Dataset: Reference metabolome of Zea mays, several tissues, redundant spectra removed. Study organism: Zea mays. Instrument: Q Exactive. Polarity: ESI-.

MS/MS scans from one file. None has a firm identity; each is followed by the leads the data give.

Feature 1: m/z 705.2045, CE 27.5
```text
mz[145.030]=100 = C9H5O2-
mz[117.035]=36 = C8H5O-
mz[134.038]=12 = C8H6O2-•
mz[175.040]=12 = C10H7O3-
mz[160.017]=9
mz[559.165]=8 = C24H31O15-
mz[705.206]=8 = precursor
mz[193.051]=8 = C10H9O4-
mz[162.056]=4
```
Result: Tentatively COc1cc(C=CC(=O)OCC2OC(CO)(OC3OC(COC(C)=O)C(O)C(O)C3O)C(OC(=O)C=Cc3ccc(O)cc3)C2O)ccc1O or a related isomer (C33H38O17, [M-H]-). Class: Cinnamic acids and derivatives. (p = 0.52)

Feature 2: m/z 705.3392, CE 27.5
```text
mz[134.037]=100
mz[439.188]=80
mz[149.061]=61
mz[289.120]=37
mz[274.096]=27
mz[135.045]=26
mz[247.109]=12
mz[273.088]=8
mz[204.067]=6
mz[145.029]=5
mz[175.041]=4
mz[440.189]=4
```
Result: Ranked ion formulas (unconfirmed): C39H49N2O10-, score 0.17. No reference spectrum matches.

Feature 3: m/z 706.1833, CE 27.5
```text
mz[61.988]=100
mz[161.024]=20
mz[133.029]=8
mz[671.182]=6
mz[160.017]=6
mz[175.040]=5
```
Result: Ranked ion formulas (unconfirmed): C28H36NO20-, score 0.89. Under C28H36NO20-: main product ions: 175.040 C10H7O3-, 161.024 C9H5O3-, 133.029 C8H5O2-. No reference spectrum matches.

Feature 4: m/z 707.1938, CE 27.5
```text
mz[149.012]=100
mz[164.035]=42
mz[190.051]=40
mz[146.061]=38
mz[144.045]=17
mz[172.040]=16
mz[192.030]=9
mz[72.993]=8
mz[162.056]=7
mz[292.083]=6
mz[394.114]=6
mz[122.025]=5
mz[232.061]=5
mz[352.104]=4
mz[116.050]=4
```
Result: Fragments with one fitting formula: 72.993 C2HO3-. Ranked ion formulas (unconfirmed): C31H35N2O17-, score 0.20. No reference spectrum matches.

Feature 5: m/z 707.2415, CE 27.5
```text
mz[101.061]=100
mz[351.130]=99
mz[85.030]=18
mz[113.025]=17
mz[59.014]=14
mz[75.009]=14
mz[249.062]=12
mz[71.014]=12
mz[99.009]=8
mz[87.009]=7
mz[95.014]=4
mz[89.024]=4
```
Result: Ranked ion formulas (unconfirmed): C30H43O19-, score 0.76. Under C30H43O19-: fragment formulas: 351.130 C14H23O10-, 249.062 C9H13O8-, 113.025 C5H5O3-, 101.061 C5H9O2-, 99.009 C4H3O3-, 95.014 C5H3O2-, 89.024 C3H5O3-, 87.009 C3H3O3-, 85.030 C4H5O2-, 75.009 C2H3O3-, 71.014 C3H3O2-, 59.014 C2H3O2-. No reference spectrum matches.

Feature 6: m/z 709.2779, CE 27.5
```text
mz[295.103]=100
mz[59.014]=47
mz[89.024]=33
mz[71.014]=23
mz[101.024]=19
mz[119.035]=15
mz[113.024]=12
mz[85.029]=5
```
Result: Fragments with one fitting formula: 119.035 C4H7O4-, 113.024 C5H5O3-, 101.024 C4H5O3-, 89.024 C3H5O3-, 71.014 C3H3O2-, 59.014 C2H3O2-. No formula scored well. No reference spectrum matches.

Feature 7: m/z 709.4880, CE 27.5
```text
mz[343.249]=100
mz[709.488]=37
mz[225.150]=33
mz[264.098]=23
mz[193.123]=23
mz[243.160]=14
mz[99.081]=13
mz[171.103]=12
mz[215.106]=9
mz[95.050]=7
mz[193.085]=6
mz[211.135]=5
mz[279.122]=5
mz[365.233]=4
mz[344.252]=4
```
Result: Fragments with one fitting formula: 171.103 C9H15O3-, 99.081 C6H11O-, 95.050 C6H7O-. No formula scored well. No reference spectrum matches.

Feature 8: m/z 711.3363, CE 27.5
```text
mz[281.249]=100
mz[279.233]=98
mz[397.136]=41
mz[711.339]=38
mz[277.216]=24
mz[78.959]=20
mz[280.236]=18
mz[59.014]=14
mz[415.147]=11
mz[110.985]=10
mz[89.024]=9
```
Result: Fragments with one fitting formula: 89.024 C3H5O3-, 59.014 C2H3O2-. No formula scored well. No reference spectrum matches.

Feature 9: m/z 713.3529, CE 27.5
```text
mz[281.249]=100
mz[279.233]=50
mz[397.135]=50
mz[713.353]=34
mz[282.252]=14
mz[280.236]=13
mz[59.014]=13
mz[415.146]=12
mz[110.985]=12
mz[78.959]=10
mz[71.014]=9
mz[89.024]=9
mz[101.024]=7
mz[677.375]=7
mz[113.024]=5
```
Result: Fragments with one fitting formula: 113.024 C5H5O3-, 101.024 C4H5O3-, 89.024 C3H5O3-, 71.014 C3H3O2-, 59.014 C2H3O2-. No formula scored well. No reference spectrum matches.

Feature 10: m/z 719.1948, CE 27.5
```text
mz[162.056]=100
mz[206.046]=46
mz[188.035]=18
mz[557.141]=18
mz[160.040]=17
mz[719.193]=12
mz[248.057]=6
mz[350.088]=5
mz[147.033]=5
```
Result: Mass differences fit C6H10O5 to 557.141. Ranked ion formulas (unconfirmed): C32H35N2O17-, score 0.40. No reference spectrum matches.

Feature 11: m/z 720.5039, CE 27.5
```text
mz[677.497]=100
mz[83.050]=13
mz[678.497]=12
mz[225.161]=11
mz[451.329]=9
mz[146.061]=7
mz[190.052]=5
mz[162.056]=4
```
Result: Mass differences fit HNCO to 677.497. Fragments with one fitting formula: 83.050 C5H7O-. No formula scored well. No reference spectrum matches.

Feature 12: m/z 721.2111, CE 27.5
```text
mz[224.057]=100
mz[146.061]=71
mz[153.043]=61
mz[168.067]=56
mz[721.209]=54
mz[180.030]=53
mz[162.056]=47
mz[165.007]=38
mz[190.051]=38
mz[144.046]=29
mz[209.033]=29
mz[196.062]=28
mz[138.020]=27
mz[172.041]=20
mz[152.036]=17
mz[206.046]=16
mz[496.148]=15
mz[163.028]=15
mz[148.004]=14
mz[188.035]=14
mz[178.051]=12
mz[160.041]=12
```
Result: Fragments with one fitting formula: 168.067 C8H10NO3-. No formula scored well. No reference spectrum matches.

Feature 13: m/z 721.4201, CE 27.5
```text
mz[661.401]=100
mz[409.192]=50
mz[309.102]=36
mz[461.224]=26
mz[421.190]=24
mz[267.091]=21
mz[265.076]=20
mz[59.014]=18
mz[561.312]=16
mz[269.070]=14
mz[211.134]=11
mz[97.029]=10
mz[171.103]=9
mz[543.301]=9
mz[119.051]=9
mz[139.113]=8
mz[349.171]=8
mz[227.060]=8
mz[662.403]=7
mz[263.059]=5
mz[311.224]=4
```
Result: Fragments with one fitting formula: 171.103 C9H15O3-, 139.113 C9H15O-, 97.029 C5H5O2-, 59.014 C2H3O2-. No formula scored well. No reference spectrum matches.

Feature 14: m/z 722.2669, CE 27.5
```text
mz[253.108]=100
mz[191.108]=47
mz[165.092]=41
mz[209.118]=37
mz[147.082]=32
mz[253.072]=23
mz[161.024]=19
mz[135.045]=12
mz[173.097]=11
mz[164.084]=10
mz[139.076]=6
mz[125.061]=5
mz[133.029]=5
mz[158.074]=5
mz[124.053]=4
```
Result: Ranked ion formulas (unconfirmed): C34H44NO16-, score 0.79. Top candidate: [M-H]- of C34H45NO16. Under C34H44NO16-: fragments: 253.108 C13H17O5-, 253.072 C12H13O6-, 209.118 C12H17O3-, 191.108 C12H15O2-, 173.097 C12H13O-, 165.092 C10H13O2-, 161.024 C9H5O3-, 147.082 C10H11O-, 139.076 C8H11O2-, 135.045 C8H7O2-, 133.029 C8H5O2-, 125.061 C7H9O2-. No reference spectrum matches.

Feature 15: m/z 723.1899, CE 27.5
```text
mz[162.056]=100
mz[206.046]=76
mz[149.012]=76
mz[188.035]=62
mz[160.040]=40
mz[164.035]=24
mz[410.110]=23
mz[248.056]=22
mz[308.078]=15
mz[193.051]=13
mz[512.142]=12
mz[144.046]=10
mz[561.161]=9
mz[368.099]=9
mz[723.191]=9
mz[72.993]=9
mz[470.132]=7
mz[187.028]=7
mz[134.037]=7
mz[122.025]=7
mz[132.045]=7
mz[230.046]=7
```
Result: Fragments with one fitting formula: 72.993 C2HO3-. No formula scored well. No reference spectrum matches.
